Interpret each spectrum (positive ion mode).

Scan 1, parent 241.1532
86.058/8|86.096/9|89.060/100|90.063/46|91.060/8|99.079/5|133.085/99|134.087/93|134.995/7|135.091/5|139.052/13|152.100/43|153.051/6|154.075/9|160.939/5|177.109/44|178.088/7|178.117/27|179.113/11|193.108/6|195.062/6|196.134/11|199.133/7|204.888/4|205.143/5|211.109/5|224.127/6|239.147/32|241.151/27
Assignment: Best ion formula, uncertain: C12H21N2O3+. A better scan would help confirm this. RT 130 s.

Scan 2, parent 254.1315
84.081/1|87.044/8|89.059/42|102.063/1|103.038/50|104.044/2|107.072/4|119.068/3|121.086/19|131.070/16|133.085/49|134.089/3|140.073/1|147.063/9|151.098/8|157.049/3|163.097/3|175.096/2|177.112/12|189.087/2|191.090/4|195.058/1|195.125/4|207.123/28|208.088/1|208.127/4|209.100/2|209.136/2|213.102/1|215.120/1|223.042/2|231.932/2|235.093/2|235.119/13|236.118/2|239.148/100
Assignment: Small ions: 103.038 C4H7O3+. RT 130 s.

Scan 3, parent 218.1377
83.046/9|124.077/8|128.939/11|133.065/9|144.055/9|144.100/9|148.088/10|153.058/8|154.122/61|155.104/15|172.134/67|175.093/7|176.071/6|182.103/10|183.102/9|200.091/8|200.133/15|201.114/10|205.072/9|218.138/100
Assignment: Best ion formula, uncertain: C10H20NO4+. RT 130 s.

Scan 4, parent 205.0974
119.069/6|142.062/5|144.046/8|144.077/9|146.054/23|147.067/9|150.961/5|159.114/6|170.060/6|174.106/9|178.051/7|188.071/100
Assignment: [M+H]+ of C11H12N2O2, probably Tryptophan, NC(Cc1c[nH]c2ccccc12)C(=O)O. Likely class: Indoles and derivatives. A better scan would help confirm this. (p = 0.87). RT 117 s.
Structure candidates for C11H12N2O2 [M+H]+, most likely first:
  Tryptophan, NC(Cc1c[nH]c2ccccc12)C(=O)O (0.87)
  none of these (0.13)
Assigned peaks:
  m/z 188.071 C11H10NO2+ (loss of NH3)
  m/z 170.060 C11H8NO+ (loss of H2O + NH3)

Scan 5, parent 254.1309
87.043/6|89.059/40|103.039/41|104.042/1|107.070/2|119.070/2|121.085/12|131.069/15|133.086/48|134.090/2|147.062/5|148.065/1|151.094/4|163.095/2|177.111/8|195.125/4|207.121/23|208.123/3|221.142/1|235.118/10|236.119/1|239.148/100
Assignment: Unknown. RT 128 s.

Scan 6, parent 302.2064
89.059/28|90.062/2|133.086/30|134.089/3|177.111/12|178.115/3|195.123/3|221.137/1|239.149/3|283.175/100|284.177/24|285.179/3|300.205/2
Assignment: Likely magnesium adduct ion: MgC16H31O2Na+. (p = 0.53). RT 137 s.

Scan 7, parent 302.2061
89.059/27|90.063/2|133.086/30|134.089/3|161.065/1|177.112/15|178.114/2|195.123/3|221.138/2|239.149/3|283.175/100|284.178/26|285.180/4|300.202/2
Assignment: Likely magnesium adduct ion: MgC16H31O2Na+. (p = 0.53). RT 138 s.

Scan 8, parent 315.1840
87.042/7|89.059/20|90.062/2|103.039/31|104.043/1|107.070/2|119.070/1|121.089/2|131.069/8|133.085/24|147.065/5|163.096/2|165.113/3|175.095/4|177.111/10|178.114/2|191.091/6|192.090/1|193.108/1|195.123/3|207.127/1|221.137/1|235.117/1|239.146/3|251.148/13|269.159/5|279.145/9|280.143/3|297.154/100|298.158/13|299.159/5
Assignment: Likely magnesium adduct ion: MgC15H31O3S+. (p = 0.50). RT 138 s.

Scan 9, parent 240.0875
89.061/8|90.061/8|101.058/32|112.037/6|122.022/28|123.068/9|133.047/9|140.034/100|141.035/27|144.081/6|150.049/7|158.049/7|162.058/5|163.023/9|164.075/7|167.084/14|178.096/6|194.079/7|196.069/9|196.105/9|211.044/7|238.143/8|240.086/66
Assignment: C11H14NO5+; most likely C11H13NO5 as [M+H]+. No structure assigned. A better scan would help confirm this. (p = 0.78). RT 36 s.
Assigned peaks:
  m/z 240.086 precursor
  m/z 144.081 C10H10N+ (loss of CH4O5)
  m/z 140.034 C6H6NO3+ (loss of C5H8O2)
  m/z 122.022 C6H4NO2+ (loss of C5H10O3)

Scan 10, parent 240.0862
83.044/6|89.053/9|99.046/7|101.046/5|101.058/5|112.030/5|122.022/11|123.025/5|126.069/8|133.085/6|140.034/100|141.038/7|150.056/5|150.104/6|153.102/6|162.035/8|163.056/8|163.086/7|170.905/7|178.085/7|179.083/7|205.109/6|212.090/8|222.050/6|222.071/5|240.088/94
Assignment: C11H14NO5+; most likely C11H13NO5 as [M+H]+. No structure assigned. (p = 0.72). RT 38 s.
Assigned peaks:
  m/z 240.088 precursor
  m/z 178.085 C10H12NO2+ (loss of CH2O3)
  m/z 140.034 C6H6NO3+ (loss of C5H8O2)
  m/z 122.022 C6H4NO2+ (loss of C5H10O3)

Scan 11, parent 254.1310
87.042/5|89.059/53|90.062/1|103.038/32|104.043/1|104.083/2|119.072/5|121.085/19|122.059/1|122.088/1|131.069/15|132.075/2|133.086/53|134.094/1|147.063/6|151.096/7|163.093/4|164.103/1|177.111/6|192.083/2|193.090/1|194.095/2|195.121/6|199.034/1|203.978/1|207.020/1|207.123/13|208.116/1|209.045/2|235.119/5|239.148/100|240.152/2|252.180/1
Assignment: No confident match or formula. RT 127 s.

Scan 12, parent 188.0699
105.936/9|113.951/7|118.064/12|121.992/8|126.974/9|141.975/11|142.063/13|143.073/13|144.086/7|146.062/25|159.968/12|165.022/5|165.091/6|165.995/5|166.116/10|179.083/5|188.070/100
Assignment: The ion is C11H10NO2+. RT 118 s.

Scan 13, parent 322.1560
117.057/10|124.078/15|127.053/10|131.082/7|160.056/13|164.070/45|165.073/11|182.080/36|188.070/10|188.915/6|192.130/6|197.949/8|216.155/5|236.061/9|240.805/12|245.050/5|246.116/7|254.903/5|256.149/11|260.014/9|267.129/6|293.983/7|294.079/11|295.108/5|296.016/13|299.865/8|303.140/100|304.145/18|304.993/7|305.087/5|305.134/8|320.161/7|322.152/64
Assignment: Best ion formula, uncertain: C19H20N3O2+. A better scan would help confirm this. RT 133 s.

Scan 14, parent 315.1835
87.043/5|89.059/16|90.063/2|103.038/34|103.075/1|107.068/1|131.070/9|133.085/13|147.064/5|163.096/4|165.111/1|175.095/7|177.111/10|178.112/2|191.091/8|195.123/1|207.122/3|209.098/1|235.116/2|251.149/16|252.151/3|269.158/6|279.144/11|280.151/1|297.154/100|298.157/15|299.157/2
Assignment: Likely magnesium adduct ion: MgC15H31O3S+. (p = 0.50). RT 139 s.

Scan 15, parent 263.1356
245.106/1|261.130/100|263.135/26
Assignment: Best ion formula, uncertain: C12H20N2NaO3+. This ion alone may not settle the call. RT 129 s.

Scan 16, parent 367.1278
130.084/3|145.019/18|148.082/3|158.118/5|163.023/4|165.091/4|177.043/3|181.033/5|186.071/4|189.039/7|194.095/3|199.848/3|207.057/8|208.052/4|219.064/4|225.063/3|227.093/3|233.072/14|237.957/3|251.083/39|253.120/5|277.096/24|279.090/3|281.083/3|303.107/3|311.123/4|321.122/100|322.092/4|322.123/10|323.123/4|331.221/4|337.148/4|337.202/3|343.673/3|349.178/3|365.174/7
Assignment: Best ion formula, uncertain: C20H19N2O5+. A better scan would help confirm this. (p = 0.82). RT 138 s.
Assigned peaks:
  m/z 321.122 C19H17N2O3+ (loss of CH2O2)
  m/z 277.096 C17H13N2O2+ (loss of C3H6O3)

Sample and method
Species: Homo sapiens
Acquired on: maXis impact HD
This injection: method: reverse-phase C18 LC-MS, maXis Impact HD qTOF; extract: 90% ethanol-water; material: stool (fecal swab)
Title: American Gut Phase 1 - Metabolomics
